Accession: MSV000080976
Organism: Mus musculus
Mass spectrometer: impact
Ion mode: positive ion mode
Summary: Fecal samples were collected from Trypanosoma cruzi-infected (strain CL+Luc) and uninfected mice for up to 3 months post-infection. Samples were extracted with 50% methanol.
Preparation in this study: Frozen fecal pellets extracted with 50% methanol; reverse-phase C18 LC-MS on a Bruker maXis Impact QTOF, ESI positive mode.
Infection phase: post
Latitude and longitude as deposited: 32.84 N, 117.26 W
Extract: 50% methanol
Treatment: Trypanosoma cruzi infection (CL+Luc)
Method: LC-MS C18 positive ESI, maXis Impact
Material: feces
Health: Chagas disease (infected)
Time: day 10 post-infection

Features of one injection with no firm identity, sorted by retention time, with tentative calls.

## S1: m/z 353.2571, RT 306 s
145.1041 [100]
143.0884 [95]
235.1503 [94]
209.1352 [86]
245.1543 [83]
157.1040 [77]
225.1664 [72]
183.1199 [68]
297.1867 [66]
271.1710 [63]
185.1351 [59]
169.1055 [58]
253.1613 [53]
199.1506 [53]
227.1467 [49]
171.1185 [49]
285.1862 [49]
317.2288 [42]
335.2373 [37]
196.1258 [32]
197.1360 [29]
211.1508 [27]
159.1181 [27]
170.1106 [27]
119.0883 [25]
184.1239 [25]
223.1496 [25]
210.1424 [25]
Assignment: Small ions: 171.1185 C13H15+, 159.1181 C12H15+.

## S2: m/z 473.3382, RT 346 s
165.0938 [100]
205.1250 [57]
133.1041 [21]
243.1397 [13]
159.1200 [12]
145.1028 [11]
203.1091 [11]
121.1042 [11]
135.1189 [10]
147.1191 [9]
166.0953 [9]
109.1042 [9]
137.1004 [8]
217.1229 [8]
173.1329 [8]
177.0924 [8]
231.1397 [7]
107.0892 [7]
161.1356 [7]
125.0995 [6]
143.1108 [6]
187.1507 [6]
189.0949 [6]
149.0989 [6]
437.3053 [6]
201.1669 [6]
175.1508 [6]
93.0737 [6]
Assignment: Small ions: 145.1028 C11H13+, 135.1189 C10H15+.

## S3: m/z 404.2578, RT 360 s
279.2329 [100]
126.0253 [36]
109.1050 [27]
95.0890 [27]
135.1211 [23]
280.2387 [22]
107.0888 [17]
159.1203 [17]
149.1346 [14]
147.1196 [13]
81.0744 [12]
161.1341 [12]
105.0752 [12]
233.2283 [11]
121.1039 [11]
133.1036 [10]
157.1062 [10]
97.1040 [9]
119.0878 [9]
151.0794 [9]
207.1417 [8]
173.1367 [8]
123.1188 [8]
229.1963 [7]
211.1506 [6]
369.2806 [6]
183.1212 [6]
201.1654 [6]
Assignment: Small ions: 161.1341 C12H17+, 149.1346 C11H17+, 123.1188 C9H15+.

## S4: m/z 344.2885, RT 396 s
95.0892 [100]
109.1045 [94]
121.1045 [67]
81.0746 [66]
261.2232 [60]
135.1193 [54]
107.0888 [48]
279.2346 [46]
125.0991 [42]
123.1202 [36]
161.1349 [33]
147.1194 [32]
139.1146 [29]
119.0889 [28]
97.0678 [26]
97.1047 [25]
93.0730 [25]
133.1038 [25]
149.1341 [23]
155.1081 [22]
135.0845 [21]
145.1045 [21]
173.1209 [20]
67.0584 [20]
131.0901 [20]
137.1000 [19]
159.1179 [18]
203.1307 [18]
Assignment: No annotation.

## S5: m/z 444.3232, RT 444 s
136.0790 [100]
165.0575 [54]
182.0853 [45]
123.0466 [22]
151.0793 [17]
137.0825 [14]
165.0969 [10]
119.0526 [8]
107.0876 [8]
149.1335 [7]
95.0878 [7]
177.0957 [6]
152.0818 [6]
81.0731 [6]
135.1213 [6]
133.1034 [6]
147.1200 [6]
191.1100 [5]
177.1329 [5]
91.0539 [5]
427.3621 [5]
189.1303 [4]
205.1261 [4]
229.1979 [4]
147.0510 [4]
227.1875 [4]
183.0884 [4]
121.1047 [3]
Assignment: Small ions: 149.1335 C11H17+, 107.0876 C8H11+.

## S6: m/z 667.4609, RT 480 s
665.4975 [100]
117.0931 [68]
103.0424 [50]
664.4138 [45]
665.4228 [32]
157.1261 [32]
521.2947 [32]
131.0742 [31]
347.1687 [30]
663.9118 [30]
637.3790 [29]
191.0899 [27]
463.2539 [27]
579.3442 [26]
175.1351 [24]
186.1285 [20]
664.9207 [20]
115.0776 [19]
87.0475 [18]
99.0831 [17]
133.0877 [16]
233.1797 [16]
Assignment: Small ions: 117.0931 C6H13O2+, 115.0776 C6H11O2+.

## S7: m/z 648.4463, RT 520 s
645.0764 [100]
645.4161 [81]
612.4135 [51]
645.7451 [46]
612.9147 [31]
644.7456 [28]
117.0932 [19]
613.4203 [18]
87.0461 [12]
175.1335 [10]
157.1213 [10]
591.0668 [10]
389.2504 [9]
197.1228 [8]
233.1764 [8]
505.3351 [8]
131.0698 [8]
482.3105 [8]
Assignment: Small ions: 117.0932 C6H13O2+, 87.0461 C4H7O2+.

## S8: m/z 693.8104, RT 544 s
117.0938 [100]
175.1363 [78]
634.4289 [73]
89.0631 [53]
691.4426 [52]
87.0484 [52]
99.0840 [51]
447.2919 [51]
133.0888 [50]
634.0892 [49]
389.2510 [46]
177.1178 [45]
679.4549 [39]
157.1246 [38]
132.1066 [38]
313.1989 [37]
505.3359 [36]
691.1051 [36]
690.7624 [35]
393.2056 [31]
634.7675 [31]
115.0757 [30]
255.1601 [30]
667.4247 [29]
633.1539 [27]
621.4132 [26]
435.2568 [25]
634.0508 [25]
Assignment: Small ions: 157.1246 C9H17O2+.

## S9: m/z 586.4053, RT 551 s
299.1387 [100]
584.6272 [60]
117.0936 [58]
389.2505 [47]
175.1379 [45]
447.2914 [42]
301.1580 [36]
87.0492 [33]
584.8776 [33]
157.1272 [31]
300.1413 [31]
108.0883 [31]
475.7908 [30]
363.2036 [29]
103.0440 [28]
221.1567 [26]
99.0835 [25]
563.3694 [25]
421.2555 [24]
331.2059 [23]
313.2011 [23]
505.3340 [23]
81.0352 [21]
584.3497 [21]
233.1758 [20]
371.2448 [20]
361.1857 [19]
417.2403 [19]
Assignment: Small ions: 81.0352 C5H5O+.

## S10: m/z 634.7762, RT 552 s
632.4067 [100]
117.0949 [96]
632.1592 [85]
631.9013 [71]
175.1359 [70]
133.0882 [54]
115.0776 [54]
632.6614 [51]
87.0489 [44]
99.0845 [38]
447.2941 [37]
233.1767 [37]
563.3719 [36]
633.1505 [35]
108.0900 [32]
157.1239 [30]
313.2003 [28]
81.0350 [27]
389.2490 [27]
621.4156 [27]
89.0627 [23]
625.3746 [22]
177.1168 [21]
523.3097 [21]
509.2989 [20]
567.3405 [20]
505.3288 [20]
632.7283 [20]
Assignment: Small ions: 115.0776 C6H11O2+, 81.0350 C5H5O+.

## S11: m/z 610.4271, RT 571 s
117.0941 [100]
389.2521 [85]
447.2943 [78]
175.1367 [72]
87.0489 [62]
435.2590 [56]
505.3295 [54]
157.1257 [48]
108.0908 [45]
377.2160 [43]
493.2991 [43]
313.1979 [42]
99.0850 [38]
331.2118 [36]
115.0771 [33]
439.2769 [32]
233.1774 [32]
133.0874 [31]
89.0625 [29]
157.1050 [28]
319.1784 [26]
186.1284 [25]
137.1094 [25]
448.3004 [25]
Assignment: Small ions: 137.1094 C8H13N2+, 115.0771 C6H11O2+.

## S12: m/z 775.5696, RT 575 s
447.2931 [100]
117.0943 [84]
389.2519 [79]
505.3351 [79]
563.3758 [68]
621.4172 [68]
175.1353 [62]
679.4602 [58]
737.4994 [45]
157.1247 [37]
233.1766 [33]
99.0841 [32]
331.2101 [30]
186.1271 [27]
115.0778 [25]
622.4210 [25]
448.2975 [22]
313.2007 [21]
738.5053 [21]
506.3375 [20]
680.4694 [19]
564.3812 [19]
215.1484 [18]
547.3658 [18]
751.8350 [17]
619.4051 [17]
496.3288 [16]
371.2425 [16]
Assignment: Small ions: 157.1247 C9H17O2+.

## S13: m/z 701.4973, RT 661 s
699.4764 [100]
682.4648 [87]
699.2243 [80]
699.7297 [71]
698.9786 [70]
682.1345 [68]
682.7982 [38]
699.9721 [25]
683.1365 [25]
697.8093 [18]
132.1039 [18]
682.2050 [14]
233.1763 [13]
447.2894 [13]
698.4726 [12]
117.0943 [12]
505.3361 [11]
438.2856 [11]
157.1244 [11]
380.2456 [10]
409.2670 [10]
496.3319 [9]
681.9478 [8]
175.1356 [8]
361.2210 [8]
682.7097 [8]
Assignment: Small ions: 157.1244 C9H17O2+, 132.1039 C6H14NO2+.
